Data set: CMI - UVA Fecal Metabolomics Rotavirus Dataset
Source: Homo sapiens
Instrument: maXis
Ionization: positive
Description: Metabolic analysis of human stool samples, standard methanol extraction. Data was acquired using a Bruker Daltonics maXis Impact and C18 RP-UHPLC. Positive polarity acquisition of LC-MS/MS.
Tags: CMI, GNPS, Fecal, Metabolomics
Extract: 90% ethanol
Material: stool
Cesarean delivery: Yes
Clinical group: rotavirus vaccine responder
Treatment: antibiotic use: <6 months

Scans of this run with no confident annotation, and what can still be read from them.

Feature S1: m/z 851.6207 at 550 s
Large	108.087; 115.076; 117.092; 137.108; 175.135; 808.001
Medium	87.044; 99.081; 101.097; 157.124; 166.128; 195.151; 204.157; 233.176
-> Fragments with one fitting formula: 137.108 C8H13N2+, 87.044 C4H7O2+. No formula scored well. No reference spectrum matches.

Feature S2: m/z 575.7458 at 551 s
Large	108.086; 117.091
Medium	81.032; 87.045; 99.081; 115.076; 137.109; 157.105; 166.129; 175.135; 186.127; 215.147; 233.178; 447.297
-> Fragments with one fitting formula: 137.109 C8H13N2+, 87.045 C4H7O2+. No formula scored well. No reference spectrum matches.

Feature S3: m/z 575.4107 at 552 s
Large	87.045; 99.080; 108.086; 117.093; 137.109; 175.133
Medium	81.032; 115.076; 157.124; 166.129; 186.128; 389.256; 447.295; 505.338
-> Fragments with one fitting formula: 137.109 C8H13N2+, 117.093 C6H13O2+, 87.045 C4H7O2+. No formula scored well. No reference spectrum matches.

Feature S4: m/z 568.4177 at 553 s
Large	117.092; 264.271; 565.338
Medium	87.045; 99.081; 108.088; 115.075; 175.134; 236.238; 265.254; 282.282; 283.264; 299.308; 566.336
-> Fragments with one fitting formula: 87.045 C4H7O2+. No formula scored well. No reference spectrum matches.

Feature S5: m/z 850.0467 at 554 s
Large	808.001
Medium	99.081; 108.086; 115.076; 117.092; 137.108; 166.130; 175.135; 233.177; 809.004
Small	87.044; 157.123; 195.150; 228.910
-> Precursor loses C3H6 to 808.001. Fragments with one fitting formula: 137.108 C8H13N2+, 87.044 C4H7O2+. No formula scored well. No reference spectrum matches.

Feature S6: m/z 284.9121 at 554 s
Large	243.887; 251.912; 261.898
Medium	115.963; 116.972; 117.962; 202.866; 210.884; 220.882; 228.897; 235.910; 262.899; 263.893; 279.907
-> Reads as inorganic or metal-containing ion. This scan alone may not settle the call.

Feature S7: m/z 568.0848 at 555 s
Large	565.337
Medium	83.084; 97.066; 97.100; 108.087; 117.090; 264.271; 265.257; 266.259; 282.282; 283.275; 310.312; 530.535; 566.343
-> Fragments with one fitting formula: 97.066 C6H9O+. No formula scored well. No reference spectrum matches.

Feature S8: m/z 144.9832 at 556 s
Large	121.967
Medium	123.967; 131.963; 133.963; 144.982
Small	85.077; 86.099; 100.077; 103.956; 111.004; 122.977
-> Reads as inorganic or metal-containing ion.

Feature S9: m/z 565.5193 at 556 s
Large	265.255 [C18H33O+]
Medium	87.043; 99.081 [C6H11O+]; 108.088; 117.092 [C6H13O2+]; 167.143 [C11H19O+]; 175.131; 247.244 [C18H31+]; 264.271; 266.260; 282.280; 283.264 [C18H35O2+]; 299.306; 310.313
-> Best ion formula, uncertain: C36H69O4+. Likely class: Fatty Acyls.

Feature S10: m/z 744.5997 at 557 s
Large	117.092 [C6H13O2+]; 175.134 [C9H19O3+]; 264.270 [C18H34N+]; 741.445
Medium	87.045 [C4H7O2+]; 99.083; 108.088; 115.076 [C6H11O2+]; 233.178 [C12H25O4+]; 252.269 [C17H34N+]; 546.528 [C36H68NO2+]; 565.538 [C40H69O+]; 726.592 [C42H80NO8+ (loss of H2O)]; 742.456
-> Likely formula C42H81NO9 ([M+H]+, ion C42H82NO9+).

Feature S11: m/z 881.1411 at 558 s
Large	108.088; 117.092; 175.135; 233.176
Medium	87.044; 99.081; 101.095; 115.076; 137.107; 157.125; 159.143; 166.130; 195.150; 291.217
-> Fragments with one fitting formula: 157.125 C9H17O2+, 87.044 C4H7O2+. No formula scored well. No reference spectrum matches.

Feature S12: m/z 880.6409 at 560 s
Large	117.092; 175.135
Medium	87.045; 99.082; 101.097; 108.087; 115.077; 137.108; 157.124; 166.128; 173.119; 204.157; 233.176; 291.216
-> Fragments with one fitting formula: 115.077 C6H11O2+, 87.045 C4H7O2+. No formula scored well. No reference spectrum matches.

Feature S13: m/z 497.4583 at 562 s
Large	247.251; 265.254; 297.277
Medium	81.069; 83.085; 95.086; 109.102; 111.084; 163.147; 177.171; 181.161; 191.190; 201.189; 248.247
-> Best ion formula, uncertain: C31H61O4+. This scan alone may not settle the call.

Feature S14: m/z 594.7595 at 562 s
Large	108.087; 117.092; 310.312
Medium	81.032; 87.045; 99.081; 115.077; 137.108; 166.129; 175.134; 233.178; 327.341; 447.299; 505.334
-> Fragments with one fitting formula: 137.108 C8H13N2+, 87.045 C4H7O2+. No formula scored well. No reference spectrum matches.

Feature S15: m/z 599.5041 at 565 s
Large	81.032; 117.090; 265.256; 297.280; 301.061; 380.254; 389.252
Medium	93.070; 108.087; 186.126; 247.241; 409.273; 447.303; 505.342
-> No formula scored well. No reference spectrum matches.

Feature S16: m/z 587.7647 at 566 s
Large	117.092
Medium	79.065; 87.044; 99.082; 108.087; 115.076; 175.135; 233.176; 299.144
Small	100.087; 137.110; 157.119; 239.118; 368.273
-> Fragments with one fitting formula: 87.044 C4H7O2+. No formula scored well. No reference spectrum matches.

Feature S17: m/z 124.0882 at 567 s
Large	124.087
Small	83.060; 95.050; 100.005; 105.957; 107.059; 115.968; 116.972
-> Best ion formula, uncertain: C6H10N3+.

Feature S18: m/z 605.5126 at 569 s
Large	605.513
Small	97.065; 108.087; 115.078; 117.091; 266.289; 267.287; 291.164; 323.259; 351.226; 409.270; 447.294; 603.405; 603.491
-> The ion is C36H70NaO5+. Another ion of the same compound would help confirm this.

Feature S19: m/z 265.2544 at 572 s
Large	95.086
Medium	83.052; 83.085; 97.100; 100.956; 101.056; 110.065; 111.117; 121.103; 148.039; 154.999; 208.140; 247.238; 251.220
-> The ion is C18H33O+. May be an in-source fragment. Some main peaks are unassigned, so the spectrum may be mixed.

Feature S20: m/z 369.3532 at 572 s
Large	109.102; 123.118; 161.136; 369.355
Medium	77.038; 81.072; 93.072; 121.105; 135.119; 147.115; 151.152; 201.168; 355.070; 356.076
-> The ion is C27H45+. Some main peaks are unassigned, so the spectrum may be mixed.

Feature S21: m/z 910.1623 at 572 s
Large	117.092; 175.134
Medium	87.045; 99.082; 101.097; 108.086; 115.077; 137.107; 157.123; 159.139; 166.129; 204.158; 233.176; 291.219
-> Fragments with one fitting formula: 115.077 C6H11O2+, 99.082 C6H11O+, 87.045 C4H7O2+. No formula scored well. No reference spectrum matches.

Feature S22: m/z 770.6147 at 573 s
Large	262.255 [C18H32N+]; 590.555 [C38H72NO3+]
Medium	99.082 [C6H11O+]; 164.986; 194.995; 263.260; 572.537; 573.554; 591.557; 752.603 [C44H82NO8+ (loss of H2O)]; 753.610; 770.619 [precursor]
Small	119.087 [C9H11+]; 370.354
-> Likely formula C44H83NO9 ([M+H]+, ion C44H84NO9+). Likely class: Sphingolipids.

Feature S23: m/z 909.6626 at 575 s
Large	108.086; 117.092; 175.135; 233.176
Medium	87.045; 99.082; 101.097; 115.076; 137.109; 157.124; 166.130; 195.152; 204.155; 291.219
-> Fragments with one fitting formula: 157.124 C9H17O2+, 137.109 C8H13N2+, 87.045 C4H7O2+. No formula scored well. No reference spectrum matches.

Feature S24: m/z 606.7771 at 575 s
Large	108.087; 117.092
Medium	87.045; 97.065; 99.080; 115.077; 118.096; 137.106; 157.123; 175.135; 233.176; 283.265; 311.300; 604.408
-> Fragments with one fitting formula: 87.045 C4H7O2+. No formula scored well. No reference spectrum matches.

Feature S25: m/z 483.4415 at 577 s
Large	265.253 [C18H33O+]
Medium	81.071 [C6H9+]; 95.088; 101.060 [C5H9O2+]; 107.085; 109.101 [C8H13+]; 111.118 [C8H15+]; 121.103 [C9H13+]; 163.150 [C12H19+]; 183.174 [C12H23O+]; 201.183; 237.220; 247.238; 447.422 [C30H55O2+ (loss of 2 H2O)]
-> Likely formula C30H58O4 ([M+H]+, ion C30H59O4+). This scan alone may not settle the call.
Ranked candidates for C30H58O4 [M+H]+: 4-dodecanoyloxyoctadecanoic acid, CCCCCCCCCCCCCCC(CCC(=O)O)OC(=O)CCCCCCCCCCC, p=0.15; 5-dodecanoyloxyoctadecanoic acid, CCCCCCCCCCCCCC(CCCC(=O)O)OC(=O)CCCCCCCCCCC, p=0.08; FAHFA 30:0, CCCCCCCCCCCC(=O)OC(CCCCCCCCC)CCCCCCCC(=O)O, p=0.06; 8-dodecanoyloxyoctadecanoic acid, CCCCCCCCCCCC(=O)OC(CCCCCCCCCC)CCCCCCC(=O)O, p=0.04; 10-dodecanoyloxyoctadecanoic acid, CCCCCCCCCCCC(=O)OC(CCCCCCCC)CCCCCCCCC(=O)O, p=0.03; other, p=0.64

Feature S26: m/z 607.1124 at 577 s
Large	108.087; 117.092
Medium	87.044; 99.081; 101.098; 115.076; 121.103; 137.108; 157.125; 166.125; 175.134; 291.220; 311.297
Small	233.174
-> Fragments with one fitting formula: 121.103 C9H13+, 101.098 C6H13O+, 87.044 C4H7O2+. No formula scored well. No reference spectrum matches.

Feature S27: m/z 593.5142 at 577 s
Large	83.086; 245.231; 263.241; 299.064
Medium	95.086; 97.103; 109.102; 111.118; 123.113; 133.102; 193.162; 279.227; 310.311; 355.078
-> Fragments with one fitting formula: 111.118 C8H15+, 109.102 C8H13+, 97.103 C7H13+, 95.086 C7H11+, 83.086 C6H11+. No formula scored well. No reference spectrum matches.

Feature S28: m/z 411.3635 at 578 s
Large	411.364 [precursor]
Medium	81.071 [C6H9+]
Small	82.074; 95.086 [C7H11+]; 131.089; 149.135; 159.119 [C12H15+]; 163.148 [C12H19+]; 178.176; 183.122; 192.875; 203.185; 258.938; 383.369 [C28H47+ (loss of CO)]
-> Best ion formula, uncertain: C29H47O+.
Ranked candidates for C29H46O [M+H]+: C=C(C(C)C)C1CC1C(C)C1CCC2C3CC=C4CC(O)CCC4(C)C3CCC12C, p=0.14; CC(C)=C1C(C)C1CC(C)C1CCC2C3CC=C4CC(O)CCC4(C)C3CCC12C, p=0.08; isocalysterol, CC1=C(CC(C)C2CCC3C4CC=C5CC(O)CCC5(C)C4CCC23C)C1C(C)C, p=0.06; Calysterol, CC(C)C1=C(CC(C)C2CCC3C4CC=C5CC(O)CCC5(C)C4CCC23C)C1C, p=0.06; CC1=C(C(C)C)C1CC(C)C1CCC2C3CC=C4CC(O)CCC4(C)C3CCC12C, p=0.04; other, p=0.62

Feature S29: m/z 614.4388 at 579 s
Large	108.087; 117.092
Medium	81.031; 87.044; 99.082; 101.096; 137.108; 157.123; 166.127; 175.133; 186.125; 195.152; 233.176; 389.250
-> Fragments with one fitting formula: 137.108 C8H13N2+, 87.044 C4H7O2+. No formula scored well. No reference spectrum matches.
